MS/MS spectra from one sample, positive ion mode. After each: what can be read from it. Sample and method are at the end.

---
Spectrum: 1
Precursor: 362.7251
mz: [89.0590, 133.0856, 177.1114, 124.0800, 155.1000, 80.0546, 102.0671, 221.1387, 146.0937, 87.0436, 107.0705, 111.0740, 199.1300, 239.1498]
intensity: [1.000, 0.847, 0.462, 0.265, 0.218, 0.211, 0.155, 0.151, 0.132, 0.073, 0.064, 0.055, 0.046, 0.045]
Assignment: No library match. Formula: undetermined. Low-mass fragments fit 107.0705 C4H11O3+, 89.0590 C4H9O2+, 87.0436 C4H7O2+. Possible markers: 89.0590 (polyethylene glycol unit). RT = 3.2 min

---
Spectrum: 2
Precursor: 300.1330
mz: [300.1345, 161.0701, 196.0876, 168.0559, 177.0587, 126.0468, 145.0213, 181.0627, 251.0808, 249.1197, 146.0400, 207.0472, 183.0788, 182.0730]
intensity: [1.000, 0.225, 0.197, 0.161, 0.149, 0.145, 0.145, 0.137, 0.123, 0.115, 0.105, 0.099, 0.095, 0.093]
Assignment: Ion formula probably C16H18N3O3+. This scan alone may not settle the call. RT = 3.0 min

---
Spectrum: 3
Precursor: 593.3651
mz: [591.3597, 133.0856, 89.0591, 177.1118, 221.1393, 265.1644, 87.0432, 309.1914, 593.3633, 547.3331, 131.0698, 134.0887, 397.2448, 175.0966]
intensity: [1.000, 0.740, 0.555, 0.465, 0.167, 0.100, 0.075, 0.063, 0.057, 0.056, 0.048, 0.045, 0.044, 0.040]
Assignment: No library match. Formula: undetermined. Low-mass fragments fit 89.0591 C4H9O2+, 87.0432 C4H7O2+. Possible markers: 89.0591 (polyethylene glycol unit). RT = 3.0 min

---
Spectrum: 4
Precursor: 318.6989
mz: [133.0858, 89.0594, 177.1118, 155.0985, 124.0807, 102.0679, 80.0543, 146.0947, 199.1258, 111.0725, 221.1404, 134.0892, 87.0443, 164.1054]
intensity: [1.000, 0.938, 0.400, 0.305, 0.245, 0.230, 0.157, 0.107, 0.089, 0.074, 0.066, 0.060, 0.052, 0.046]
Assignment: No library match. Formula: undetermined. Low-mass fragments fit 89.0594 C4H9O2+, 87.0443 C4H7O2+. Possible markers: 89.0594 (polyethylene glycol unit). RT = 3.1 min

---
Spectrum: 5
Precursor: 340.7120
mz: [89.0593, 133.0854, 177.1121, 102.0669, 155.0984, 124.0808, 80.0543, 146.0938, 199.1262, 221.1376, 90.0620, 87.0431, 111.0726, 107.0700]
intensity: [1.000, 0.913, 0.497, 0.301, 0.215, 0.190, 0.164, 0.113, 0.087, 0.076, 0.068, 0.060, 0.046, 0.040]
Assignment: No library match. Formula: undetermined. Low-mass fragments fit 89.0593 C4H9O2+, 87.0431 C4H7O2+. Possible markers: 89.0593 (polyethylene glycol unit). RT = 3.1 min

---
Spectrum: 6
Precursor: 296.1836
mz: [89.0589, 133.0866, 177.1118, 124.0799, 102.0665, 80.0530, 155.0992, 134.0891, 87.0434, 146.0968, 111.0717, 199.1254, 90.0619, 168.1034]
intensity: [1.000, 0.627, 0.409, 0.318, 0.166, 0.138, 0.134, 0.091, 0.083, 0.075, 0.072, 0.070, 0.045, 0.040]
annotation: [null, null, null, null, null, null, null, null, "C4H7O2+", "C10H12N+", null, null, null, null]
Assignment: Ion formula probably C16H26NO4+. This scan alone may not settle the call. (p = 0.64). RT = 3.0 min

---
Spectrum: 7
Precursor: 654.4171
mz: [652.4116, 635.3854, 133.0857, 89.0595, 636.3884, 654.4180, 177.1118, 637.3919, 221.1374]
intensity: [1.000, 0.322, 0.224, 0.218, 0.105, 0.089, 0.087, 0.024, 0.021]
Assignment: [M+NH4]+ of C28H58O15, probably HO-PEG14-OH, OCCOCCOCCOCCOCCOCCOCCOCCOCCOCCOCCOCCOCCOCCO. Likely class: Organooxygen compounds. What was isolated is the M+2 isotope of that ion. (p = 0.74). RT = 3.1 min

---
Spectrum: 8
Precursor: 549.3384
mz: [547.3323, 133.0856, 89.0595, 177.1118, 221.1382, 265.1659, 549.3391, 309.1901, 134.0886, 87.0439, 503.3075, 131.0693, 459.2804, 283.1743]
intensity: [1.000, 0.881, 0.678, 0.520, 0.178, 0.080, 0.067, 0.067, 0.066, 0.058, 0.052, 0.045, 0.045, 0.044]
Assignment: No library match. Formula: undetermined. Low-mass fragments fit 89.0595 C4H9O2+, 87.0439 C4H7O2+. Possible markers: 89.0595 (polyethylene glycol unit). RT = 2.9 min

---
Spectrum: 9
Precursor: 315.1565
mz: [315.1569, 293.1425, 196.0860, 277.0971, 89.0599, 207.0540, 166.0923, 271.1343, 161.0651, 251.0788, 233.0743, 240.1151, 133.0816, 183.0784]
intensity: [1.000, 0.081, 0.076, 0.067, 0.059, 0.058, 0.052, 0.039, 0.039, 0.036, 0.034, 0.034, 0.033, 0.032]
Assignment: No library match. Formula: undetermined. Low-mass fragments fit 89.0599 C4H9O2+. Possible markers: 89.0599 (polyethylene glycol unit). RT = 3.0 min

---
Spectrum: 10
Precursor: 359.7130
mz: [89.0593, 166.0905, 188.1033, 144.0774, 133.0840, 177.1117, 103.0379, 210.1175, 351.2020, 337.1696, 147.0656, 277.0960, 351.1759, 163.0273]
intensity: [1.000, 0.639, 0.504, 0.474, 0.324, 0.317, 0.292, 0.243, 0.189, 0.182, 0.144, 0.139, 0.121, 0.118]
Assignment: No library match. Formula: undetermined. Low-mass fragments fit 103.0379 C4H7O3+, 89.0593 C4H9O2+. Possible markers: 89.0593 (polyethylene glycol unit). RT = 3.2 min

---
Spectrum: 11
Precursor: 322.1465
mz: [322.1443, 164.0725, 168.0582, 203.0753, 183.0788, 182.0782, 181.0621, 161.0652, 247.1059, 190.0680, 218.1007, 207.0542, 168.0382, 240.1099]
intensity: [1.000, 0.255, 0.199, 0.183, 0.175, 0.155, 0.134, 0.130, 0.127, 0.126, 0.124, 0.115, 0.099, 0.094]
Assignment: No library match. Formula: undetermined. RT = 3.0 min

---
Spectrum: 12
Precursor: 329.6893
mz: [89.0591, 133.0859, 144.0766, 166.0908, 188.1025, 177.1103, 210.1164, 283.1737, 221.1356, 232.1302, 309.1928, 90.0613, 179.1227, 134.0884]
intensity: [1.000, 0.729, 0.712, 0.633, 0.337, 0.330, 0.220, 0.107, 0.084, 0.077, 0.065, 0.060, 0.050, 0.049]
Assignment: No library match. Formula: undetermined. Low-mass fragments fit 89.0591 C4H9O2+. Possible markers: 89.0591 (polyethylene glycol unit). RT = 3.1 min

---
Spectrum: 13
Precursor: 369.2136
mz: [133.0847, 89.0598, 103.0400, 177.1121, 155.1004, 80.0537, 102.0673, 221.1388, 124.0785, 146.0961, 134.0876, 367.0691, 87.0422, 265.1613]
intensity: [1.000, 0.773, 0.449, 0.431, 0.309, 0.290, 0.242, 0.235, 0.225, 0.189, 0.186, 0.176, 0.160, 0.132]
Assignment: Probably not a sample metabolite as such: magnesium adduct ion, MgC15H36NO5Cl+. (p = 0.52). RT = 3.2 min

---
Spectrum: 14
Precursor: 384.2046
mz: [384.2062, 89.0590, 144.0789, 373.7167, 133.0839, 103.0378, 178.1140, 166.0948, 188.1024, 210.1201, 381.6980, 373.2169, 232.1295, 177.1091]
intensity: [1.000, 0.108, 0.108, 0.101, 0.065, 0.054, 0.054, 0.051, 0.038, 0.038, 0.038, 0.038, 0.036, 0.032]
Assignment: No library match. Formula: undetermined. Low-mass fragments fit 103.0378 C4H7O3+, 89.0590 C4H9O2+. Possible markers: 89.0590 (polyethylene glycol unit). RT = 3.2 min

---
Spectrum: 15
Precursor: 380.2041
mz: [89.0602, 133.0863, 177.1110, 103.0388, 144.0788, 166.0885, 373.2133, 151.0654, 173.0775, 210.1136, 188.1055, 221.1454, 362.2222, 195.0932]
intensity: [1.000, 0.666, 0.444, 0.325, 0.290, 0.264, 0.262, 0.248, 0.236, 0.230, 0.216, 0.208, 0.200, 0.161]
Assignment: Probably not a sample metabolite as such: magnesium adduct ion, MgC17H30N3O5+. (p = 0.62). RT = 3.2 min

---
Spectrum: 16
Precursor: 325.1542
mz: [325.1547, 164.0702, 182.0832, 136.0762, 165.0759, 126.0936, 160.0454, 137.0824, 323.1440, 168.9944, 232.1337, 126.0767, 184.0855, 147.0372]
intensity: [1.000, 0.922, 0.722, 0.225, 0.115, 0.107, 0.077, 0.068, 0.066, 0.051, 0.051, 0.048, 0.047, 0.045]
annotation: ["C19H21N2O3+ (precursor)", "C9H10NO2+", "C12H10N2+•", "C8H10NO+", null, null, null, null, null, null, "C14H18NO2+ (C5H3NO lost)", null, null, null]
Assignment: Likely formula C19H20N2O3 ([M+H]+, ion C19H21N2O3+). This scan alone may not settle the call. (p = 0.77). RT = 3.0 min

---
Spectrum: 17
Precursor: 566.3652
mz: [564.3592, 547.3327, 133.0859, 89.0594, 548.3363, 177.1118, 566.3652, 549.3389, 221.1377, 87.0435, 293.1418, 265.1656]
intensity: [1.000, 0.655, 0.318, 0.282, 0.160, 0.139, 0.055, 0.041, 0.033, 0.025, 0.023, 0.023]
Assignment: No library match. Formula: undetermined. Low-mass fragments fit 89.0594 C4H9O2+. Possible markers: 89.0594 (polyethylene glycol unit). RT = 2.9 min

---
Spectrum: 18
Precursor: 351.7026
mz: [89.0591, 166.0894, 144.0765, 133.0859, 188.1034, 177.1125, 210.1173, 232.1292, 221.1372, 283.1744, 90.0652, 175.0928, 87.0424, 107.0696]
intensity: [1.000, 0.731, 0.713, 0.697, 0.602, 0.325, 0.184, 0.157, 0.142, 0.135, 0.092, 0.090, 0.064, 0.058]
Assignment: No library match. Formula: undetermined. Low-mass fragments fit 107.0696 C4H11O3+, 89.0591 C4H9O2+. Possible markers: 89.0591 (polyethylene glycol unit). RT = 3.1 min

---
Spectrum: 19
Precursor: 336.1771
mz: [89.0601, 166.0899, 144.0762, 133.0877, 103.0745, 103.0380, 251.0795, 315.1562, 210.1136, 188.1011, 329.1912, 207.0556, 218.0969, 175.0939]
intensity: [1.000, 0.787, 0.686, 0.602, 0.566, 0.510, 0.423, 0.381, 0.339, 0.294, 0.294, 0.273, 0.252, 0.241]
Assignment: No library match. Formula: undetermined. Low-mass fragments fit 144.0762 C5H10N3O2+, 103.0380 C4H7O3+, 89.0601 C4H9O2+. Possible markers: 89.0601 (polyethylene glycol unit). RT = 3.1 min

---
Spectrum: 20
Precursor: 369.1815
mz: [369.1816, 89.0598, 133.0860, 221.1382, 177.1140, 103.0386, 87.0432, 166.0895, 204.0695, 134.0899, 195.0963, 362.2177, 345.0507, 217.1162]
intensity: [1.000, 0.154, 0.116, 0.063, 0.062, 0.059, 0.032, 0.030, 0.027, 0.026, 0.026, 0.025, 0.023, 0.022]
annotation: ["C21H25N2O4+ (precursor)", null, null, null, null, "C4H7O3+", "C4H7O2+", null, null, null, null, null, null, null]
Assignment: Ion formula probably C21H25N2O4+. (p = 0.60). RT = 3.2 min

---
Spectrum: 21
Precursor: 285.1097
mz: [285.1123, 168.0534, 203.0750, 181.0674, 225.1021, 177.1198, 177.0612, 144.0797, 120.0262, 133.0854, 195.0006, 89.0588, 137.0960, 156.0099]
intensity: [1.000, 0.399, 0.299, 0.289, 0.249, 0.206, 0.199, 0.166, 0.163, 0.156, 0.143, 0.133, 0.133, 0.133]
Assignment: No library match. Formula: undetermined. Low-mass fragments fit 144.0797 C10H10N+, 89.0588 C4H9O2+. Possible markers: 89.0588 (polyethylene glycol unit). RT = 2.9 min

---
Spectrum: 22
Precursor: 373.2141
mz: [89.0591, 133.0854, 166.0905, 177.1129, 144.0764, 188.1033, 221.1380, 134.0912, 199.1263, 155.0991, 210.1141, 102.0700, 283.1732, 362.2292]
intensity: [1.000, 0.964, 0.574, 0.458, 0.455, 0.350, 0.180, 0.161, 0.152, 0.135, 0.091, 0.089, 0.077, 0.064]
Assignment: Probably not a sample metabolite as such: magnesium adduct ion, MgC11H33N4O8+. (p = 0.58). RT = 3.2 min

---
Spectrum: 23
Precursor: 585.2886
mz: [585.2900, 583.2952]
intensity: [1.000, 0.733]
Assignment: Ion formula probably C24H50KO13+. This scan alone may not settle the call. RT = 2.9 min

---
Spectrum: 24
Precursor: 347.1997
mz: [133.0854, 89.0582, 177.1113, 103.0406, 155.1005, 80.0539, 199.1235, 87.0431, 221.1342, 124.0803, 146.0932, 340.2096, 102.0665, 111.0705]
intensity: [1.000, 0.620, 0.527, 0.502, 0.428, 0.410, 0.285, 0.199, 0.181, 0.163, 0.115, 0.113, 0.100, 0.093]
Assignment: Probably not a sample metabolite as such: magnesium adduct ion, MgC18H31N2OS+. (p = 0.64). RT = 3.2 min

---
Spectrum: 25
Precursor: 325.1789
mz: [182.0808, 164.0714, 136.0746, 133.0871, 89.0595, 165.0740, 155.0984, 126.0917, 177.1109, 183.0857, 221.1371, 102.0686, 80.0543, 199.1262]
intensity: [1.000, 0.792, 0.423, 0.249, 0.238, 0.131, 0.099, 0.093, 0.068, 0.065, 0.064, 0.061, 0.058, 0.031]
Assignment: Ion formula probably C19H26NaO3+. Another ion of the same compound would help confirm this. Some main peaks are unassigned, so the spectrum may be mixed. RT = 3.1 min

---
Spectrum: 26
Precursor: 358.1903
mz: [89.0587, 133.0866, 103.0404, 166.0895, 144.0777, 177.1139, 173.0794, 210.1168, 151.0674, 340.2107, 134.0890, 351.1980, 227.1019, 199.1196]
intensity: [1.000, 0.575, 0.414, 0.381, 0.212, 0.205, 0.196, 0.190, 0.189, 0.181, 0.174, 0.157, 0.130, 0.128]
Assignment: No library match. Formula: undetermined. Low-mass fragments fit 89.0587 C4H9O2+. Possible markers: 89.0587 (polyethylene glycol unit). RT = 3.2 min

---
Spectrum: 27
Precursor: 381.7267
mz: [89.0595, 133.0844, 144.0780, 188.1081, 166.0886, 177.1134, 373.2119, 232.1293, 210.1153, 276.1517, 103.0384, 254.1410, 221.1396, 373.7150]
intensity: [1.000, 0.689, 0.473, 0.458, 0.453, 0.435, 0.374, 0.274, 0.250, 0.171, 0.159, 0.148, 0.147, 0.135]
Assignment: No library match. Formula: undetermined. Low-mass fragments fit 103.0384 C4H7O3+, 89.0595 C4H9O2+. Possible markers: 89.0595 (polyethylene glycol unit). RT = 3.2 min

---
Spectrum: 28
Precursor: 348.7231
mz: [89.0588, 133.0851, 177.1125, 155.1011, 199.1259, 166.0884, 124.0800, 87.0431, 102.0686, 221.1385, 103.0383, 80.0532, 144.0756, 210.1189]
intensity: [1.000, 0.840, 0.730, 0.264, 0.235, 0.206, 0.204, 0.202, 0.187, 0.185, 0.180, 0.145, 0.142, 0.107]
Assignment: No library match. Formula: undetermined. Low-mass fragments fit 144.0756 C5H10N3O2+, 103.0383 C4H7O3+, 89.0588 C4H9O2+, 87.0431 C4H7O2+. Possible markers: 89.0588 (polyethylene glycol unit). RT = 3.2 min

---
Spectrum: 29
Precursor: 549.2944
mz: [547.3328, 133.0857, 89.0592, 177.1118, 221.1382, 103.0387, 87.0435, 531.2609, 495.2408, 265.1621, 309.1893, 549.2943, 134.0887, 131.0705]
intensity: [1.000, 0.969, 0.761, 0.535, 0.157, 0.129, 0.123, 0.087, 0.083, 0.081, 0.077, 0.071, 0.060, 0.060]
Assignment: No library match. Formula: undetermined. Low-mass fragments fit 131.0705 C6H11O3+, 103.0387 C4H7O3+, 89.0592 C4H9O2+, 87.0435 C4H7O2+. Possible markers: 89.0592 (polyethylene glycol unit). RT = 2.9 min

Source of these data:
Organism: Homo sapiens
Instrument: maXis
Study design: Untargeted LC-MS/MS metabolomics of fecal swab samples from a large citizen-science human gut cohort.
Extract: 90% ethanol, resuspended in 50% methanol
Material: feces
Clinical group: unhealthy (not otherwise specified)
Title: AmericanGut3K dataset
